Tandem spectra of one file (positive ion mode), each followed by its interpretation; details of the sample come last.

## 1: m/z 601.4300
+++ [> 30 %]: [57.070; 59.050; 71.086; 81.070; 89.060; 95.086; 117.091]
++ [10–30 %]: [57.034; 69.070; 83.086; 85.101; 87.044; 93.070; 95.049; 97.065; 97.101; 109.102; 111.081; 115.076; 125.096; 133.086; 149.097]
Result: Formula candidates: C33H61O9+ (100% of fragment height). The first would be C33H60O9 as [M+H]+. Under C33H61O9+: fragments: 149.097 C10H13O+, 117.091 C6H13O2+, 115.076 C6H11O2+, 111.081 C7H11O+, 109.102 C8H13+, 97.101 C7H13+, 97.065 C6H9O+, 95.086 C7H11+, 95.049 C6H7O+, 93.070 C7H9+, 87.044 C4H7O2+, 85.101 C6H13+, 83.086 C6H11+, 81.070 C6H9+, 71.086 C5H11+, 69.070 C5H9+, 59.050 C3H7O+, 57.070 C4H9+, 57.034 C3H5O+. tR 5.2 min.

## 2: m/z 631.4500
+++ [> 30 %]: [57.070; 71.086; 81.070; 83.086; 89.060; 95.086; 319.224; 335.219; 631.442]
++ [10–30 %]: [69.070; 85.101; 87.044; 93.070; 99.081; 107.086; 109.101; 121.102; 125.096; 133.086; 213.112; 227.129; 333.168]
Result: Fragments with one fitting formula: 133.086 C6H13O3+, 109.101 C8H13+, 107.086 C8H11+, 95.086 C7H11+, 93.070 C7H9+, 89.060 C4H9O2+, 87.044 C4H7O2+, 85.101 C6H13+, 83.086 C6H11+, 81.070 C6H9+, 71.086 C5H11+, 69.070 C5H9+, 57.070 C4H9+. tR 5.2 min.

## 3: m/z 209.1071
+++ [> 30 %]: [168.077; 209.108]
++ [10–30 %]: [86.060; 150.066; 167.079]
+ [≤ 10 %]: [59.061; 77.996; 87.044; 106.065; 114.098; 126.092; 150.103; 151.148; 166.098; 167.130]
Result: Fragments with one fitting formula: 87.044 C4H7O2+, 86.060 C4H8NO+, 59.061 C2H7N2+. tR 7.4 min.

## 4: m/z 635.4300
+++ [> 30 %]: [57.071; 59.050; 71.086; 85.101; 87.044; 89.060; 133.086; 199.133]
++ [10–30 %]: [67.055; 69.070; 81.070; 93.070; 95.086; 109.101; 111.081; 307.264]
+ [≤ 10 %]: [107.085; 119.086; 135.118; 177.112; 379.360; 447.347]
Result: Fragments with one fitting formula: 135.118 C10H15+, 119.086 C9H11+, 111.081 C7H11O+, 109.101 C8H13+, 107.085 C8H11+, 95.086 C7H11+, 93.070 C7H9+, 89.060 C4H9O2+, 87.044 C4H7O2+, 85.101 C6H13+, 81.070 C6H9+, 71.086 C5H11+, 69.070 C5H9+, 67.055 C5H7+, 59.050 C3H7O+, 57.071 C4H9+. tR 5.4 min.

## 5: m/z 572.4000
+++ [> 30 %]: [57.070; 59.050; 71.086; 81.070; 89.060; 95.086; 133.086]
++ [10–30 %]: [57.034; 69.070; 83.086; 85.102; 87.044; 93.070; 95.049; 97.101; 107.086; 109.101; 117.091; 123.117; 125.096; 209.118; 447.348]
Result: Best ion formula, uncertain: C40H50N3+. This ion alone may not settle the call. tR 5.0 min.

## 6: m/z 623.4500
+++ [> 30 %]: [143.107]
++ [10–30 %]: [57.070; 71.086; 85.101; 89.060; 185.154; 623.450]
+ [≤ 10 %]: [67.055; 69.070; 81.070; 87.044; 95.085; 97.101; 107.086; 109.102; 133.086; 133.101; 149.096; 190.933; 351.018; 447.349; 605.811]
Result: Fragments with one fitting formula: 109.102 C8H13+, 95.085 C7H11+, 89.060 C4H9O2+, 87.044 C4H7O2+, 85.101 C6H13+, 81.070 C6H9+, 71.086 C5H11+, 69.070 C5H9+, 67.055 C5H7+, 57.070 C4H9+. Formula candidates: C36H63O8+ (94% of fragment height). tR 5.5 min.

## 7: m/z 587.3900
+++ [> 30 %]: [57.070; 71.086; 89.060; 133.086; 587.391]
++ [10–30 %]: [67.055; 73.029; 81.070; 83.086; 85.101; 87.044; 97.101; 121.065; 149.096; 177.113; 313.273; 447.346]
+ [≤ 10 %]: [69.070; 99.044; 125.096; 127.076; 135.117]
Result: Fragments with one fitting formula: 135.117 C10H15+, 127.076 C7H11O2+, 99.044 C5H7O2+, 97.101 C7H13+, 89.060 C4H9O2+, 87.044 C4H7O2+, 85.101 C6H13+, 83.086 C6H11+, 81.070 C6H9+, 73.029 C3H5O2+, 71.086 C5H11+, 69.070 C5H9+, 67.055 C5H7+, 57.070 C4H9+. Formula candidates: C30H55N2O9+ (100% of fragment height). tR 5.5 min.

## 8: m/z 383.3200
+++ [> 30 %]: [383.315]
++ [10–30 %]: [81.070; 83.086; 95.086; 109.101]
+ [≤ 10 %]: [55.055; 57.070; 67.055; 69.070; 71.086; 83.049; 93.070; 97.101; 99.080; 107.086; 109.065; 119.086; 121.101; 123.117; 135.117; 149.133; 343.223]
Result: Fragments with one fitting formula: 149.133 C11H17+, 135.117 C10H15+, 123.117 C9H15+, 119.086 C9H11+, 109.101 C8H13+, 109.065 C7H9O+, 107.086 C8H11+, 97.101 C7H13+, 95.086 C7H11+, 93.070 C7H9+, 83.086 C6H11+, 83.049 C5H7O+, 81.070 C6H9+, 71.086 C5H11+, 69.070 C5H9+, 67.055 C5H7+, 57.070 C4H9+, 55.055 C4H7+. tR 5.0 min.

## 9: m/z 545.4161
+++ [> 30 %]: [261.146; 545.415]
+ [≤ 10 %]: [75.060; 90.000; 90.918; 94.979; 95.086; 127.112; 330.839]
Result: Best ion formula, uncertain: C32H58NaO5+. A better scan would help confirm this. Confidence 0.77. tR 5.9 min.
Annotated peaks: 95.086 C7H11+; 127.112 C8H15O+; 261.146 C14H22NaO3+; 545.415 C32H58NaO5+ (precursor)

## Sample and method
Organism or sample type: Homo sapiens
Instrument: Q Exactive
Time: day 1
Extract: ethanol-water (9:1)
Material: arm skin swab
Method: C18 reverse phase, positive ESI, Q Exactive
Keywords: SEED, untargeted metabolomics, fecal
